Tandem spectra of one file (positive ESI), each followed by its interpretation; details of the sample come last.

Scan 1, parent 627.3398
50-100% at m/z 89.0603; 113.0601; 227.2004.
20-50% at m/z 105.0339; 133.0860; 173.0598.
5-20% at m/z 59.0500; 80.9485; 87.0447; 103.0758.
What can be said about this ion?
By mass alone: 113.0601 C6H9O2+, 103.0758 C5H11O2+, 89.0603 C4H9O2+, 87.0447 C4H7O2+, 59.0500 C3H7O+. No confident formula. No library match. Observed at 803 s.

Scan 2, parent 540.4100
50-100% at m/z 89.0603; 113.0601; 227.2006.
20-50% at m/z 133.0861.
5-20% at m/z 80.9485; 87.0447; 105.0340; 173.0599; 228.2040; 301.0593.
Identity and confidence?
By mass alone: 113.0601 C6H9O2+, 89.0603 C4H9O2+, 87.0447 C4H7O2+. No confident formula. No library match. Observed at 805 s.

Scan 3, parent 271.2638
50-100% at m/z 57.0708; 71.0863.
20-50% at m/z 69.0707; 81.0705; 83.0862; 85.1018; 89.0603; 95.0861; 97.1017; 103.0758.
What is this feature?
By mass alone: 103.0758 C5H11O2+, 97.1017 C7H13+, 89.0603 C4H9O2+, 85.1018 C6H13+, 83.0862 C6H11+, 71.0863 C5H11+, 69.0707 C5H9+. No confident formula. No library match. Observed at 784 s.

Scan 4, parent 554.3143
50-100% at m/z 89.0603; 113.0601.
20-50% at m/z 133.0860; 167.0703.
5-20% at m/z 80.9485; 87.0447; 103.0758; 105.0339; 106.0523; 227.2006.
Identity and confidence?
By mass alone: 113.0601 C6H9O2+, 103.0758 C5H11O2+, 89.0603 C4H9O2+, 87.0447 C4H7O2+. No confident formula. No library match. Observed at 785 s.

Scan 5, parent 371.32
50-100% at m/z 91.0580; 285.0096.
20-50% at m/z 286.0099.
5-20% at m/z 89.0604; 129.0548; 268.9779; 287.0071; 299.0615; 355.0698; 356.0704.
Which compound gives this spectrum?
Likely siloxane background ion. Observed at 796 s.

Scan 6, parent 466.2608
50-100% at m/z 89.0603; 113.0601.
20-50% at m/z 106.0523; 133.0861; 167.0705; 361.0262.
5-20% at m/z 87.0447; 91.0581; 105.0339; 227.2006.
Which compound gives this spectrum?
By mass alone: 113.0601 C6H9O2+, 89.0603 C4H9O2+, 87.0447 C4H7O2+. No confident formula. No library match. Observed at 793 s.

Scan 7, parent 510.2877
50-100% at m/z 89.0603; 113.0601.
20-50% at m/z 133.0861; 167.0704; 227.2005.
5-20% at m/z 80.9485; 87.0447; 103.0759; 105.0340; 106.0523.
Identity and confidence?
By mass alone: 113.0601 C6H9O2+, 103.0759 C5H11O2+, 89.0603 C4H9O2+, 87.0447 C4H7O2+. No confident formula. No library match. Observed at 792 s.

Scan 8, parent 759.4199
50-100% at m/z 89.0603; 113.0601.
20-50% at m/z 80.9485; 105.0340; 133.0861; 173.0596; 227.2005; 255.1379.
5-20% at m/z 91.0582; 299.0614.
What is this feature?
By mass alone: 113.0601 C6H9O2+, 89.0603 C4H9O2+. No confident formula. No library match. Observed at 797 s.

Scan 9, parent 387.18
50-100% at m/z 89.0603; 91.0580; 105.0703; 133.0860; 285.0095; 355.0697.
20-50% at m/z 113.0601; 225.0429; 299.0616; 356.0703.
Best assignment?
By mass alone: 113.0601 C6H9O2+, 105.0703 C8H9+, 89.0603 C4H9O2+. No confident formula. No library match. Observed at 799 s.

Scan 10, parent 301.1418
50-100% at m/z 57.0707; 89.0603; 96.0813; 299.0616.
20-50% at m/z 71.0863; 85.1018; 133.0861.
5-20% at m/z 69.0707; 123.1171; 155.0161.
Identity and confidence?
By mass alone: 123.1171 C9H15+, 96.0813 C6H10N+, 89.0603 C4H9O2+, 85.1018 C6H13+, 71.0863 C5H11+, 69.0707 C5H9+. No confident formula. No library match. Observed at 791 s.

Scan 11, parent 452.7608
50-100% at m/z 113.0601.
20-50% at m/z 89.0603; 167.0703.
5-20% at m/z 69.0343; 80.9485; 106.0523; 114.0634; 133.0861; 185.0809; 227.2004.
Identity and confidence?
By mass alone: 113.0601 C6H9O2+, 89.0603 C4H9O2+, 69.0343 C4H5O+. No confident formula. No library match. Observed at 787 s.

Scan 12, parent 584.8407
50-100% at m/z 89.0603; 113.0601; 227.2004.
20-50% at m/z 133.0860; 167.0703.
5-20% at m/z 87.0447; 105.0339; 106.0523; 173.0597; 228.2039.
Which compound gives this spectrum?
By mass alone: 113.0601 C6H9O2+, 89.0603 C4H9O2+, 87.0447 C4H7O2+. No confident formula. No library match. Observed at 786 s.

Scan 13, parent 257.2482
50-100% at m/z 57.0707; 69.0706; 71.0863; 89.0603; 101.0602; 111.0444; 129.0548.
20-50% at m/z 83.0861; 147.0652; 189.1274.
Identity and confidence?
By mass alone: 101.0602 C5H9O2+, 89.0603 C4H9O2+, 83.0861 C6H11+, 71.0863 C5H11+, 69.0706 C5H9+. No confident formula. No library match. Observed at 788 s.

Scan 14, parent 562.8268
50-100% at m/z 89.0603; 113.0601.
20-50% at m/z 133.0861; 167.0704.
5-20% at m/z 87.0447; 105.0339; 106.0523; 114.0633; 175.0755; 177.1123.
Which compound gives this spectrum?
By mass alone: 113.0601 C6H9O2+, 89.0603 C4H9O2+, 87.0447 C4H7O2+. No confident formula. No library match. Observed at 785 s.

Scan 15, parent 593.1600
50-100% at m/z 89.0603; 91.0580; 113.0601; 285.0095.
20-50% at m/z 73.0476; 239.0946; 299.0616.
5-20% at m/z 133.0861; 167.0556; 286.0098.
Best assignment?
By mass alone: 113.0601 C6H9O2+, 89.0603 C4H9O2+. No confident formula. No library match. Observed at 783 s.

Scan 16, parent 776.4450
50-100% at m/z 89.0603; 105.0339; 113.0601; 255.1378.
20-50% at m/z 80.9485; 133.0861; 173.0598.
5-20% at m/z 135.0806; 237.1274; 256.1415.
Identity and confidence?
By mass alone: 113.0601 C6H9O2+, 89.0603 C4H9O2+. No confident formula. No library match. Observed at 791 s.

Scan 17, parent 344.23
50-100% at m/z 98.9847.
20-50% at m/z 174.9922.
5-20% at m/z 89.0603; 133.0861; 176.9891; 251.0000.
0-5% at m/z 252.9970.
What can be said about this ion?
By mass alone: 89.0603 C4H9O2+. No confident formula. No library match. Observed at 803 s.

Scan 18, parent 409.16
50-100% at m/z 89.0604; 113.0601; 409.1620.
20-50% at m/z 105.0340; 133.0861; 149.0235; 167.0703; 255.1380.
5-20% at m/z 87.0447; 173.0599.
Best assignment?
By mass alone: 113.0601 C6H9O2+, 89.0604 C4H9O2+, 87.0447 C4H7O2+. No confident formula. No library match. Observed at 796 s.

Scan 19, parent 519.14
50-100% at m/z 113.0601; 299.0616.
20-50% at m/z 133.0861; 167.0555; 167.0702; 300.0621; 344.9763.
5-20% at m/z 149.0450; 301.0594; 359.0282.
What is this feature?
Likely metal adduct ion. A better scan would help confirm this. Observed at 783 s.

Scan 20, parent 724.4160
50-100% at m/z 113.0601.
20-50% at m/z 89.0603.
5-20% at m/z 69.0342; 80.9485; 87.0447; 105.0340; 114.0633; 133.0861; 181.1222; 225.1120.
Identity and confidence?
By mass alone: 113.0601 C6H9O2+, 89.0603 C4H9O2+, 87.0447 C4H7O2+, 69.0342 C4H5O+. No confident formula. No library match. Observed at 800 s.

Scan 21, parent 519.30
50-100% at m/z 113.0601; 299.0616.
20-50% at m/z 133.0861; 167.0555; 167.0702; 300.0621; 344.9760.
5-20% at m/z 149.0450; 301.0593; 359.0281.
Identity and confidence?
By mass alone: 149.0450 C5H9O5+, 113.0601 C6H9O2+. No confident formula. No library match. Observed at 782 s.

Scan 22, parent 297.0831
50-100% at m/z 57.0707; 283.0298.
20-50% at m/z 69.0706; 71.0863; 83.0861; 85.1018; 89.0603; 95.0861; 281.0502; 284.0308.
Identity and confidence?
By mass alone: 95.0861 C7H11+, 89.0603 C4H9O2+, 85.1018 C6H13+, 83.0861 C6H11+, 71.0863 C5H11+, 69.0706 C5H9+. No confident formula. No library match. Observed at 801 s.

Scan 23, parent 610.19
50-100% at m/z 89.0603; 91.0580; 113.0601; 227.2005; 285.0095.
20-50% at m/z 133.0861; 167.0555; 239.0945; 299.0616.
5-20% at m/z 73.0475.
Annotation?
By mass alone: 113.0601 C6H9O2+, 89.0603 C4H9O2+. No confident formula. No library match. Observed at 791 s.

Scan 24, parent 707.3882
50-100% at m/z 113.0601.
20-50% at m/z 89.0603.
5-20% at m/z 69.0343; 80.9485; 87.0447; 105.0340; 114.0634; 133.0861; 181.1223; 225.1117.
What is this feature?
By mass alone: 113.0601 C6H9O2+, 89.0603 C4H9O2+, 87.0447 C4H7O2+, 69.0343 C4H5O+. No confident formula. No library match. Observed at 801 s.

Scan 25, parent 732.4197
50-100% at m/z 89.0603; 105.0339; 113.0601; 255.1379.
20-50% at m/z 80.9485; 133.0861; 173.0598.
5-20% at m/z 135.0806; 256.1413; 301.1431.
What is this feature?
By mass alone: 113.0601 C6H9O2+, 89.0603 C4H9O2+. No confident formula. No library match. Observed at 786 s.

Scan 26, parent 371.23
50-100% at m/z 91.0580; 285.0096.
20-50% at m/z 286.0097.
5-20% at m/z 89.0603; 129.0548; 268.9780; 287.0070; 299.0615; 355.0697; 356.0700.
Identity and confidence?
Likely siloxane background ion. Observed at 786 s.

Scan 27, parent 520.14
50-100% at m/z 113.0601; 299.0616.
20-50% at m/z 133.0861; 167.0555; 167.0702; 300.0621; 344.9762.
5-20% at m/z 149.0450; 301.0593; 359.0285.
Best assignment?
Likely siloxane background ion. Observed at 784 s.

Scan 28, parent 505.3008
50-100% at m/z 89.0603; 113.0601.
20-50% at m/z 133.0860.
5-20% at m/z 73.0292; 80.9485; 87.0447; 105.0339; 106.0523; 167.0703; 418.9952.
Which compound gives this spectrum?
By mass alone: 113.0601 C6H9O2+, 89.0603 C4H9O2+, 87.0447 C4H7O2+, 73.0292 C3H5O2+. No confident formula. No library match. Observed at 788 s.

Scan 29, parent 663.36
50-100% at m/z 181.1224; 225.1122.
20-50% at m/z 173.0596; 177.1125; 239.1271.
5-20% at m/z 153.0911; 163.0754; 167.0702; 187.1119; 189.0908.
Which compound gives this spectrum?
No confident formula. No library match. Observed at 799 s.

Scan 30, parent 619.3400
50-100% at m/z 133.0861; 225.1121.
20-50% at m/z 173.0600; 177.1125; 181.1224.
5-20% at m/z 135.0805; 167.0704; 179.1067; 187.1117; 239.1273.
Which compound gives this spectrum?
No confident formula. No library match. Observed at 799 s.

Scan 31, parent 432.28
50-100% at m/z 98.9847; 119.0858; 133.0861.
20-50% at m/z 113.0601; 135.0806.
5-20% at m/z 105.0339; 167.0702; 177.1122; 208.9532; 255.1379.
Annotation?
By mass alone: 119.0858 C9H11+, 113.0601 C6H9O2+. No confident formula. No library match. Observed at 798 s.

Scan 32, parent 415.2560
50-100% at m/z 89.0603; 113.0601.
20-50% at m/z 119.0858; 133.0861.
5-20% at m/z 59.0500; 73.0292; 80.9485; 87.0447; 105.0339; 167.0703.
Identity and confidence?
By mass alone: 119.0858 C9H11+, 113.0601 C6H9O2+, 89.0603 C4H9O2+, 87.0447 C4H7O2+, 73.0292 C3H5O2+, 59.0500 C3H7O+. No confident formula. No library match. Observed at 789 s.

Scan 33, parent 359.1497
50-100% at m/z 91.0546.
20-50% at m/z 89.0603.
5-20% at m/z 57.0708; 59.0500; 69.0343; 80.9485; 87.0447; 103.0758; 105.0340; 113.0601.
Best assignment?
By mass alone: 113.0601 C6H9O2+, 103.0758 C5H11O2+, 91.0546 C7H7+, 89.0603 C4H9O2+, 87.0447 C4H7O2+, 69.0343 C4H5O+, 59.0500 C3H7O+. No confident formula. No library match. Observed at 781 s.

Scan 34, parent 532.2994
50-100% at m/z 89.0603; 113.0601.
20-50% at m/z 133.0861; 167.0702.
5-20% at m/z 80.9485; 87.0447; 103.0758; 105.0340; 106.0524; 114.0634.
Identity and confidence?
By mass alone: 113.0601 C6H9O2+, 103.0758 C5H11O2+, 89.0603 C4H9O2+, 87.0447 C4H7O2+. No confident formula. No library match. Observed at 785 s.

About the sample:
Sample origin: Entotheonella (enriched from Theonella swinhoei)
MS platform: Q Exactive
Study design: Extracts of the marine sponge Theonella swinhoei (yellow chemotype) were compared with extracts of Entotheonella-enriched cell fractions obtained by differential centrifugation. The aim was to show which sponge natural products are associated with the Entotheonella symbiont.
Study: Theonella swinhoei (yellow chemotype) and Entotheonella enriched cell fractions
